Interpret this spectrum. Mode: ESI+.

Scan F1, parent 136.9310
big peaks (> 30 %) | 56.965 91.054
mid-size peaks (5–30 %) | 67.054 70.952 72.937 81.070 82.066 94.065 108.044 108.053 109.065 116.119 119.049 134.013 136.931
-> Neutral losses: HPO3 to 56.965. RT 1.0 min.

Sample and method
Source: Mus musculus
Acquired on: Q Exactive
Treatment: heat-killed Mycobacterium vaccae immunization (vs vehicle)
Latitude and longitude as deposited: 40.10 N, 107.25 W
Time: day -1
Material: feces
Strain: C57BL/6N
Setting: chronic disruption of rhythms
Method: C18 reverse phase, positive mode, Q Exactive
Social defeat: SD
Dataset: ONR Primary - Stool
Tags: GNPS, stool, sleep, metabolomics
